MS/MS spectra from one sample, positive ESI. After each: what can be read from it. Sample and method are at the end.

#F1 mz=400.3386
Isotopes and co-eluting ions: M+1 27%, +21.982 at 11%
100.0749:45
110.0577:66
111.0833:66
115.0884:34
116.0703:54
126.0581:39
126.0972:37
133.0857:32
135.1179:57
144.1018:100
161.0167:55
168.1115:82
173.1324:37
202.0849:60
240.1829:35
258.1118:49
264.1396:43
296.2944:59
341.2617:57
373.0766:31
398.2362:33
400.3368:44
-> Best ion formula, uncertain: C23H46NO4+. A better scan would help confirm this. Some main peaks are unassigned, so the spectrum may be mixed. Elutes at 1.7 min. CE 30.

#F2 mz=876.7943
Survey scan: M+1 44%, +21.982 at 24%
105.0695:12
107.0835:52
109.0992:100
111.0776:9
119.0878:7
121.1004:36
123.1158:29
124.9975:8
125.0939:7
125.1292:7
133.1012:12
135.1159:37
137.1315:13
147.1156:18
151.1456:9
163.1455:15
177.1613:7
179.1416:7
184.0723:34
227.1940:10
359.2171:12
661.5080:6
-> Low-mass fragments fit 147.1156 C11H15+, 137.1315 C10H17+, 135.1159 C10H15+, 123.1158 C9H15+, 121.1004 C9H13+. Elutes at 1.8 min. CE 68.

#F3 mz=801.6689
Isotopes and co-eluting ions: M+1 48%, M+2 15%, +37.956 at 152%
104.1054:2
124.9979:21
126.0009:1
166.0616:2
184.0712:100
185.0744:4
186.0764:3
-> [M+H]+ of SM 41:2;O2, C46H91N2O6P. The selected precursor is its M+2 isotope peak. Elutes at 2.3 min. CE 62.

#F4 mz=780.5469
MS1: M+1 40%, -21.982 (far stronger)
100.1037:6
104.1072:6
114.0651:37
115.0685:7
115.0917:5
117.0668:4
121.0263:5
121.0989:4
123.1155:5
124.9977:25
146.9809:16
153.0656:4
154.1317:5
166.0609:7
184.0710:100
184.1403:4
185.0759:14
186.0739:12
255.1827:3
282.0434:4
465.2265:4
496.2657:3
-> Probably PC 36:5, C44H78NO8P, as [M+H]+. A better scan would help confirm this. Elutes at 3.1 min. CE 60.
Fragment ions: m/z 121.0263 C7H5O2+; m/z 123.1155 C9H15+; m/z 124.9977 C2H6O4P+; m/z 166.0609 C5H13NO3P+; m/z 184.0710 C5H15NO4P+; m/z 186.0739 C8H12NO4+

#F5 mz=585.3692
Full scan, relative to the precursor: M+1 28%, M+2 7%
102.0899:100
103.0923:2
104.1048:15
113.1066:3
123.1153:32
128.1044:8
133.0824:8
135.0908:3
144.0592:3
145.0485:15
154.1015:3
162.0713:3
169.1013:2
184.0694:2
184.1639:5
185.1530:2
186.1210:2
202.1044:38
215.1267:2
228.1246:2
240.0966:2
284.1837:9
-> Low-mass fragments fit 145.0485 C6H9O4+, 123.1153 C9H15+, 102.0899 C5H12NO+. Elutes at 3.1 min. CE 44.

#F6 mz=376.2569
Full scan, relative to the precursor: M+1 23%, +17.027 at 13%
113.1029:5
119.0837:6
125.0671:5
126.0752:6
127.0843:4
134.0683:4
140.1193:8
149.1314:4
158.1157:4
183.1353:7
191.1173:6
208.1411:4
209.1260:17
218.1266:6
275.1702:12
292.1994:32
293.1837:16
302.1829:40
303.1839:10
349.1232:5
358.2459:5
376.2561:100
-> C21H34N3O3+; most likely C21H33N3O3 as [M+H]+. No structure assigned. Class: Benzene and substituted derivatives. Elutes at 3.1 min. CE 28.
Structure candidates for C21H33N3O3 [M+H]+, most likely first: CC(C)(C)C(=O)Nc1cc(NC(=O)C(C)(C)C)cc(NC(=O)C(C)(C)C)c1, p=0.47; other, p=0.53
Fragment ions: m/z 119.0837 C9H11+; m/z 149.1314 C11H17+; m/z 158.1157 C8H16NO2+; m/z 209.1260 C11H17N2O2+; m/z 218.1266 C12H16N3O+; m/z 292.1994 C16H26N3O2+ (loss of C5H8O); m/z 293.1837 C16H25N2O3+ (loss of C5H9N); m/z 302.1829 C17H24N3O2+ (loss of C4H10O); m/z 358.2459 C21H32N3O2+ (loss of H2O); m/z 376.2561 precursor

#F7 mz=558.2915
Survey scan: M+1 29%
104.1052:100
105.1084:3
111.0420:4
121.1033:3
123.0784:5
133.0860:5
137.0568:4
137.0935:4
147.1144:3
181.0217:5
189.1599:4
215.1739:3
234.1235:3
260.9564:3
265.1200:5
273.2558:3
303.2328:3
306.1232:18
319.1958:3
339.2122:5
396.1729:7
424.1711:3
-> Tentatively the lipid LPC 18:2 (C26H50NO7P, [M+K]+). This ion alone may not settle the call. Elutes at 3.1 min. CE 42.2.
Fragment ions: m/z 104.1052 C5H14NO+; m/z 123.0784 C8H11O+; m/z 265.1200 C18H17O2+

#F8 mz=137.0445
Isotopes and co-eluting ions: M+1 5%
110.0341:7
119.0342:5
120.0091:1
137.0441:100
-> Likely Allopurinol, Oc1ncnc2n[nH]cc12 or a close isomer (C5H4N4O, [M+H]+). Class: Pyrazolopyrimidines. Elutes at 3.4 min. CE 8.5.
Structure candidates for C5H4N4O [M+H]+, most likely first: Allopurinol, Oc1ncnc2n[nH]cc12, p=0.48; Hypoxanthine, Oc1ncnc2nc[nH]c12, p=0.04; other, p=0.48
Fragment ions: m/z 110.0341 C4H4N3O+ (loss of HCN); m/z 119.0342 C5H3N4+ (loss of H2O); m/z 137.0441 precursor

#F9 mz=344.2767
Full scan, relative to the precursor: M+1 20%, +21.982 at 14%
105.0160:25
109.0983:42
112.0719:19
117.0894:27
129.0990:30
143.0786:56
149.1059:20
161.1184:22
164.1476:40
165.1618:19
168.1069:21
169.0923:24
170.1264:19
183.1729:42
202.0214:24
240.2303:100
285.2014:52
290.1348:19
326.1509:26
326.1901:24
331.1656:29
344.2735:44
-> Best ion formula, uncertain: C19H38NO4+. Some main peaks are unassigned, so the spectrum may be mixed. Elutes at 3.7 min. CE 25.

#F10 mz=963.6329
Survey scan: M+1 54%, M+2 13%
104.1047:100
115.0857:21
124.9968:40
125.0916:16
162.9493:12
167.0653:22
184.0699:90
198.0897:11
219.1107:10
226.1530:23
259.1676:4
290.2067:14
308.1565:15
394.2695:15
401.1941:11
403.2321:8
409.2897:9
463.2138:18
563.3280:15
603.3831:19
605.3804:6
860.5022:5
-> Best ion formula, uncertain: C46H97N2O14P2+. This spectrum alone may not be enough to confirm it. Elutes at 4.8 min. CE 75.

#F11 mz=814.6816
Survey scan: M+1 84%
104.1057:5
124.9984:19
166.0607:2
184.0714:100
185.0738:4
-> Probably SM 42:2;O2, C47H93N2O6P, as [M+H]+. The selected precursor is its M+1 isotope peak. Elutes at 4.8 min. CE 63.

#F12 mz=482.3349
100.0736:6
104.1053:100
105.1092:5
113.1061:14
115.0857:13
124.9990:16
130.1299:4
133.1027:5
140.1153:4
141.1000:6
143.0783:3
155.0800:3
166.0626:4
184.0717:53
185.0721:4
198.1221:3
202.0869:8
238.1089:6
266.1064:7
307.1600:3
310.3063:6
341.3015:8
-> Low-mass fragments fit 115.0857 C5H11N2O+, 113.1061 C6H13N2+. Elutes at 5.1 min. CE 36.

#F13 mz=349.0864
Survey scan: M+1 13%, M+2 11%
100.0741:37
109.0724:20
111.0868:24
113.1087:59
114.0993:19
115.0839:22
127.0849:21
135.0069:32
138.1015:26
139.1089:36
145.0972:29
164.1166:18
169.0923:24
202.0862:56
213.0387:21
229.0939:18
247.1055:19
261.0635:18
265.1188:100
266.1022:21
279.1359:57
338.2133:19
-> Low-mass fragments fit 138.1015 C7H12N3+. Elutes at 5.1 min. CE 25.

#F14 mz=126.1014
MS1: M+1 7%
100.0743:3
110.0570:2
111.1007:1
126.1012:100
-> Best ion formula, uncertain: C6H12N3+. Elutes at 5.1 min. CE 8.

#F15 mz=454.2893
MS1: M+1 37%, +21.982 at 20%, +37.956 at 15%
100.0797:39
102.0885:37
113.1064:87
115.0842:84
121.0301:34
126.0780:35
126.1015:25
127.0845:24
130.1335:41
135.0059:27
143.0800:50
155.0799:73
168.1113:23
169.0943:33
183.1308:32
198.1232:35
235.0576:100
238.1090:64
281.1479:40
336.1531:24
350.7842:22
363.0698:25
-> Low-mass fragments fit 168.1113 C8H14N3O+, 155.0799 C7H11N2O2+, 143.0800 C6H11N2O2+, 126.1015 C6H12N3+, 113.1064 C6H13N2+. Elutes at 5.4 min. CE 34.

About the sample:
Species: Homo sapiens
Instrument: Agilent 6550 QTOF
Sample: method: HILIC positive mode; material: follicular fluid; clinical group: unexplained infertility; fertility status: UI; sample source: Follicular fluid
Title: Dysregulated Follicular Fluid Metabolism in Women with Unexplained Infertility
